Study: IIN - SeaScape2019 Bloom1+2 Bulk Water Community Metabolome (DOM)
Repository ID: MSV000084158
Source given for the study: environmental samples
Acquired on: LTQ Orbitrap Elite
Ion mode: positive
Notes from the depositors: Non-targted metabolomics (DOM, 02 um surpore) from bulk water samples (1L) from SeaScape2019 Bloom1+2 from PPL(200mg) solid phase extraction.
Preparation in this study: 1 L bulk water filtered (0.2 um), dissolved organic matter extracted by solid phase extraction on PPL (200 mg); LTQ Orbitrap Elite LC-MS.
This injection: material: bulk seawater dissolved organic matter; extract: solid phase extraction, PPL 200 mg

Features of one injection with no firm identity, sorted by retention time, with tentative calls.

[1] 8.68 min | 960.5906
> 33 %: [133.086 [C6H13O3+ (*CCOCCOCCO)] 89.059 [C4H9O2+ (*CCOCCO)]]
8–33 %: [177.112 [C8H17O4+ (*CCOCCOCCOCCO)] 131.070 [C6H11O3+] 87.044 [C4H7O2+]]
≤ 8 %: [175.095 [C8H15O4+] 107.070 [C4H11O3+ (*OCCOCCO)]]
Assignment: [M+NH4]+ of C42H86O22, probably OCCOCCOCCOCCOCCOCCOCCOCCOCCOCCOCCOCCOCCOCCOCCOCCOCCOCCOCCOCCOCCO. Class: Organooxygen compounds. Estimated probability 0.77.
Structure candidates for C42H86O22 [M+NH4]+, most likely first: OCCOCCOCCOCCOCCOCCOCCOCCOCCOCCOCCOCCOCCOCCOCCOCCOCCOCCOCCOCCOCCO: 0.77; something else: 0.23

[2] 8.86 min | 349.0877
> 33 %: [349.090 [C15H18NaO8+ precursor] 193.049 [C10H9O4+]]
8–33 %: [194.053]
≤ 8 %: [331.155 303.158 285.149 273.131 157.050 [C7H9O4+]]
Assignment: C15H18NaO8+; most likely C15H18O8 as [M+Na]+. No structure assigned. Another ion of the same compound would help confirm this. Estimated probability 0.88.

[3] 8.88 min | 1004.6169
> 33 %: [133.086 [C6H13O3+ (*CCOCCOCCO)] 89.059 [C4H9O2+ (*CCOCCO)]]
8–33 %: [177.112 [C8H17O4+ (*CCOCCOCCOCCO)] 131.070 [C6H11O3+] 87.044 [C4H7O2+]]
≤ 8 %: [107.070 [C4H11O3+ (*OCCOCCO)]]
Assignment: [M+NH4]+ of C44H90O23, probably OCCOCCOCCOCCOCCOCCOCCOCCOCCOCCOCCOCCOCCOCCOCCOCCOCCOCCOCCOCCOCCOCCO. Class: Organooxygen compounds. Estimated probability 0.75.
Structure candidates for C44H90O23 [M+NH4]+, most likely first: OCCOCCOCCOCCOCCOCCOCCOCCOCCOCCOCCOCCOCCOCCOCCOCCOCCOCCOCCOCCOCCOCCO: 0.75; something else: 0.25

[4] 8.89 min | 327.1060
> 33 %: [237.075 [C12H13O5+ (loss of C3H6O3)] 193.049 [C10H9O4+]]
8–33 %: [309.148 287.051 283.079 281.154 233.036 207.065 [C11H11O4+] 163.039 [C9H7O3+] 161.107 149.023 [C8H5O3+] 117.054 [C5H9O3+] 89.059 [C4H9O2+]]
≤ 8 %: [299.164 267.138 229.009 153.070 [C12H9+] 133.086 [C6H13O3+]]
Assignment: C15H19O8+; most likely C15H18O8 as [M+H]+. No structure assigned. Estimated probability 0.83.

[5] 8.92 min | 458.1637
> 33 %: [193.049 [C10H9O4+]]
8–33 %: [440.281 237.075 [C12H13O5+] 117.054 [C5H9O3+] 115.075 [C6H11O2+] 89.059 [C4H9O2+]]
≤ 8 %: [405.155 395.172 147.102 133.086 [C6H13O3+] 131.071 103.076 [C5H11O2+]]
Assignment: C20H28NO11+; most likely C20H24O11 as [M+NH4]+. No structure assigned. Estimated probability 0.84.

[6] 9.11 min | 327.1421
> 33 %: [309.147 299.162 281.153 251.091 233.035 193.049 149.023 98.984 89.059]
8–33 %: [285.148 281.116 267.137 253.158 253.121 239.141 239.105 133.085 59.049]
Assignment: Ion formula probably C16H23O7+.

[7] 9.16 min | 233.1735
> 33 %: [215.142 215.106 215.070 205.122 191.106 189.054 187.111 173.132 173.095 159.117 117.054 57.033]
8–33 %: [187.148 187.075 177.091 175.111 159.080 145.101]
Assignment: C12H25O4+; most likely C12H24O4 as [M+H]+. No structure assigned.

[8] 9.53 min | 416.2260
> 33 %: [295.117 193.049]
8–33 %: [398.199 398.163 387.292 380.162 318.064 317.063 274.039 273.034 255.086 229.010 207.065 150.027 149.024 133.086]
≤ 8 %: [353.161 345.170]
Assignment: Ion formula probably C20H34NO8+. A better scan would help confirm this.

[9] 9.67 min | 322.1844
> 33 %: [157.049 [C7H9O4+]]
8–33 %: [203.091 [C9H15O5+]]
≤ 8 %: [266.069 254.073 250.074]
Assignment: C14H28NO7+; most likely C14H24O7 as [M+NH4]+. No structure assigned. A better scan would help confirm this. Estimated probability 0.89.

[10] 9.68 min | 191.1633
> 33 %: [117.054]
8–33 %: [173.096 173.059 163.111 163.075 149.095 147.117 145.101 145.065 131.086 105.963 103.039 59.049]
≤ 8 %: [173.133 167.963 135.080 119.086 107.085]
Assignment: Ion formula probably C10H23O3+. A better scan would help confirm this.

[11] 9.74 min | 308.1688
> 33 %: [157.049 [C7H9O4+]]
8–33 %: [203.091 [C9H15O5+]]
Assignment: C13H26NO7+; most likely C13H22O7 as [M+NH4]+. No structure assigned. Estimated probability 0.84.

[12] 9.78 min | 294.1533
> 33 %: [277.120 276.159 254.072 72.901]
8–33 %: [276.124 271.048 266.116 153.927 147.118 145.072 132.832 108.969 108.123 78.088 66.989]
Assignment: Ion formula probably C12H24NO7+. A better scan would help confirm this.

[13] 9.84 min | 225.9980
> 33 %: [225.999 [C9H8NO2S2+ precursor] 207.988 [C9H6NOS2+ (loss of H2O)] 179.993 [C8H6NS2+ (loss of CH2O2)]]
≤ 8 %: [198.004 [C8H8NOS2+ (loss of CO)]]
Assignment: [M+H]+ of C9H7NO2S2, probably 2-(1,3-benzothiazol-2-ylsulfanyl)acetic acid, O=C(O)CSc1nc2ccccc2s1. Class: Benzothiazoles. Estimated probability 0.79.
Structure candidates for C9H7NO2S2 [M+H]+, most likely first: 2-(1,3-benzothiazol-2-ylsulfanyl)acetic acid, O=C(O)CSc1nc2ccccc2s1: 0.79; something else: 0.21

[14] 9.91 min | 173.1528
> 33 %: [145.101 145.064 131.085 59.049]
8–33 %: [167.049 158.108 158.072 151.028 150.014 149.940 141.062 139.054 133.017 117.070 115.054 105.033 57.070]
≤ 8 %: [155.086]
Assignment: Composition C10H21O2+; not identified further.

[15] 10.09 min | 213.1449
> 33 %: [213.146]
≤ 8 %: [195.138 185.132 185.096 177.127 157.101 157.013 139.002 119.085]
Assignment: Ion formula probably C10H22NaO3+. Another ion of the same compound would help confirm this.
